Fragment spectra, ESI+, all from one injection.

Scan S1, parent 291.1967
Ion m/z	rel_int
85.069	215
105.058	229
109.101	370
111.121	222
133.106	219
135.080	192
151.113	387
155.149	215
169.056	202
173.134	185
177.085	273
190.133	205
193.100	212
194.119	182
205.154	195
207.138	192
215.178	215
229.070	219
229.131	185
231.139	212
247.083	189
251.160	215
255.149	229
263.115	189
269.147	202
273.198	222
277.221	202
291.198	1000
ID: Best ion formula, uncertain: C18H27O3+. Much of the strong signal is not assigned to this ion. tR 327 s.

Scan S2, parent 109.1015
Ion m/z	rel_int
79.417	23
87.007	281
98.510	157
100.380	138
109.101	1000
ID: Best ion formula, uncertain: C8H13+. Possibly formed in the source. tR 329 s.

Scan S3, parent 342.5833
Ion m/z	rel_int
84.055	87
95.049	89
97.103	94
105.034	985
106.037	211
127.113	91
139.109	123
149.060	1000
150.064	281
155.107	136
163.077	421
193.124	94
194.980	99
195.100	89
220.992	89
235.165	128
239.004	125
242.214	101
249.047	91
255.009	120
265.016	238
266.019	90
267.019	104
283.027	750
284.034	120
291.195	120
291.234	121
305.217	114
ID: Low-mass fragments fit 97.103 C7H13+, 84.055 C3H6N3+. No formula scored well. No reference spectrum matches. tR 338 s.

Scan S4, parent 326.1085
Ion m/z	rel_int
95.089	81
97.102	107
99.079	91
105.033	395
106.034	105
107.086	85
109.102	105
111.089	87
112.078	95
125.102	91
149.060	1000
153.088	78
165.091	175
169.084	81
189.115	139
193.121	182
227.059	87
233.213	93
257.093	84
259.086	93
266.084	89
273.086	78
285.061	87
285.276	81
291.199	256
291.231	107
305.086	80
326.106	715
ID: Low-mass fragments fit 109.102 C8H13+, 107.086 C8H11+, 97.102 C7H13+. No formula scored well. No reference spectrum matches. tR 339 s.

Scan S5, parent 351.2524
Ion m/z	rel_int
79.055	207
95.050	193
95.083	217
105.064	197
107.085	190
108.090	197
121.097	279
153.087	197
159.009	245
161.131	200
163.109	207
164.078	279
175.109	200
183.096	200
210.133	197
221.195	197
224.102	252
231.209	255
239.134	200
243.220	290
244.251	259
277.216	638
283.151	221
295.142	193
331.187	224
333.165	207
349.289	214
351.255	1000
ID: Best ion formula, uncertain: C21H35O4+. A better scan would help confirm this. tR 353 s.

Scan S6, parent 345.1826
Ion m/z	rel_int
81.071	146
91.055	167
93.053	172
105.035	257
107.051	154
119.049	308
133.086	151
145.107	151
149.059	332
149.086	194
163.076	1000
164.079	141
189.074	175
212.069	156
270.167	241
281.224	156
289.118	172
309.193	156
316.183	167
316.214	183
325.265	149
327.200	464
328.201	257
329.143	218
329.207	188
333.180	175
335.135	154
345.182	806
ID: Best ion formula, uncertain: C15H31NaO5P+. This ion alone may not settle the call. tR 357 s.

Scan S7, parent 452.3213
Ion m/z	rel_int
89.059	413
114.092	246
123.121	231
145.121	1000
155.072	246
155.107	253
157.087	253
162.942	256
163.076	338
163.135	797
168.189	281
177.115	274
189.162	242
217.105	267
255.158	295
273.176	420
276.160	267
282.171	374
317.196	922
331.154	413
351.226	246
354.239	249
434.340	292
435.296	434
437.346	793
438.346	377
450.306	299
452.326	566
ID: Best ion formula, uncertain: C22H46NO8+. tR 369 s.

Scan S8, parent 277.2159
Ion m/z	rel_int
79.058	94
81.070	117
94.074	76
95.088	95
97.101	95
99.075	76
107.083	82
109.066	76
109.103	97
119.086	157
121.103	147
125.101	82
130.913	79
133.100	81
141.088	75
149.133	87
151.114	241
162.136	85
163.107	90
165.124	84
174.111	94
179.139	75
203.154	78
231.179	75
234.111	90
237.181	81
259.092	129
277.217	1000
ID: The ion is C18H29O2+. tR 376 s.

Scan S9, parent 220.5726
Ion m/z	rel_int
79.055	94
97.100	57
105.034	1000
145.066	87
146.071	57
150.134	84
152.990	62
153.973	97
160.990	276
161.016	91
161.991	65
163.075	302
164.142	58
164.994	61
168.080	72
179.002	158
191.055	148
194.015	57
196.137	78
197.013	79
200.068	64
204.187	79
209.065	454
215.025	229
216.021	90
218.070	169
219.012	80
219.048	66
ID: No formula scored well. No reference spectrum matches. tR 377 s.

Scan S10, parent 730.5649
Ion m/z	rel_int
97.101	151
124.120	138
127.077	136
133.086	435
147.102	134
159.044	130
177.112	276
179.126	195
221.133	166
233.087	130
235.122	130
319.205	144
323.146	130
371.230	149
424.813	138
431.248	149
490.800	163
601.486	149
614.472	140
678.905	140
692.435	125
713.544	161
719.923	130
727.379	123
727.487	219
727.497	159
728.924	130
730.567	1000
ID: Low-mass fragments fit 127.077 C7H11O2+, 97.101 C7H13+. No formula scored well. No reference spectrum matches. tR 429 s.

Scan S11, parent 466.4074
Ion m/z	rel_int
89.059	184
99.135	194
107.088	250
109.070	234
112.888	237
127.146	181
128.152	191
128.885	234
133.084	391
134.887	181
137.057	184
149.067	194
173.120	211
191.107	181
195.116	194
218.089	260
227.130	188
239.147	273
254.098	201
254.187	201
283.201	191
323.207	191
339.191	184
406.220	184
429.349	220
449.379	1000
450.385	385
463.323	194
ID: Mass differences fit NH3 to 449.379. Low-mass fragments fit 89.059 C4H9O2+. No formula scored well. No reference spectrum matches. tR 439 s.

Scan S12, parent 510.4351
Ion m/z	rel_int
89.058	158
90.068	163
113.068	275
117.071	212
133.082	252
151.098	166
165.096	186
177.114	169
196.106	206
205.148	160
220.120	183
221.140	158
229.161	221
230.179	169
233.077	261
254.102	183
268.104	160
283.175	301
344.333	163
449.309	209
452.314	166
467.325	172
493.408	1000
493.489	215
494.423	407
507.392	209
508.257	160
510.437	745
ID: Mass differences fit NH3 to 493.408. Low-mass fragments fit 117.071 C9H9+, 89.058 C4H9O2+. No formula scored well. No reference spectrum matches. tR 440 s.

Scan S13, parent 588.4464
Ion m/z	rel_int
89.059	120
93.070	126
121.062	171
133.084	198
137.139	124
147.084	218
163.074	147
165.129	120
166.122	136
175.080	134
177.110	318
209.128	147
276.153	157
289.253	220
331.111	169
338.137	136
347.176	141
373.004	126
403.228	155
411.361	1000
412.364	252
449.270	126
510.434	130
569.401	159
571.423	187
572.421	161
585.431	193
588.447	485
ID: Best ion formula, uncertain: C32H62NO8+. This spectrum alone may not be enough to confirm it. tR 443 s.

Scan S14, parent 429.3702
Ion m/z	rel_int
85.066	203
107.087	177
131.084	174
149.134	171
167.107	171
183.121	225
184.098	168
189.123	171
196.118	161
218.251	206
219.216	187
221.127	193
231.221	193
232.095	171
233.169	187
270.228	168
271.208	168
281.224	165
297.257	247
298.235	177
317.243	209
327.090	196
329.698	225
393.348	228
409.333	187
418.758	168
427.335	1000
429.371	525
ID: Best ion formula, uncertain: C29H49O2+. A better scan would help confirm this. Much of the strong signal is not assigned to this ion. tR 462 s.

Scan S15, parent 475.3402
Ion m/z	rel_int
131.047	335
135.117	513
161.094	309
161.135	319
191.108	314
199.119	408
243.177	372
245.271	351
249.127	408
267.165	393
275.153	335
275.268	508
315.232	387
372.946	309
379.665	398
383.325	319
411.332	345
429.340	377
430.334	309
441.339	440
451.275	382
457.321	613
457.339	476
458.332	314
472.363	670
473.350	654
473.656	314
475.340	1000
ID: Best ion formula, uncertain: C29H47O5+. A better scan would help confirm this. Much of the strong signal is not assigned to this ion. tR 466 s.

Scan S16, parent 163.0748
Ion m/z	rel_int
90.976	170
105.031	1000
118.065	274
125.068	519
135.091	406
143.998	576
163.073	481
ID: Best ion formula, uncertain: C10H11O2+. A better scan would help confirm this. Much of the strong signal is not assigned to this ion. tR 486 s.

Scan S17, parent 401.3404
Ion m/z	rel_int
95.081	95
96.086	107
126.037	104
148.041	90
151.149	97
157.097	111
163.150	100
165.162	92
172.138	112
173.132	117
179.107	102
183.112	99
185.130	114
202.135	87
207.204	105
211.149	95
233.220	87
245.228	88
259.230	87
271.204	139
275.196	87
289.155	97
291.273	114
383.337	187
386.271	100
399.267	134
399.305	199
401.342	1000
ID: The ion is C27H45O2+. A better scan would help confirm this. tR 494 s.

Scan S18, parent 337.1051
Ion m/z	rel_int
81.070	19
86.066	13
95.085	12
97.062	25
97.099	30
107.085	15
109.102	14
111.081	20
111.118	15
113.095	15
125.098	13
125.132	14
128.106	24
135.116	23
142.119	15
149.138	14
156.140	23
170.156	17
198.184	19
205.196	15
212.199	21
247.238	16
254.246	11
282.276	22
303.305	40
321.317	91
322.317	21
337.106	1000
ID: Best ion formula, uncertain: C18H18NaO5+. This ion alone may not settle the call. tR 519 s.

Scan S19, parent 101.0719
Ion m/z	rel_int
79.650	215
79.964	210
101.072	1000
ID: Best ion formula, uncertain: C4H9N2O+. Possibly formed in the source. tR 539 s.

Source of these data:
Organism: Homo sapiens
Instrument: maXis (Bruker Daltonics maXis series)
Preparation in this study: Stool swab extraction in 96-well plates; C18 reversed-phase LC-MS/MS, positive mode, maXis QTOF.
Material: human stool
Project: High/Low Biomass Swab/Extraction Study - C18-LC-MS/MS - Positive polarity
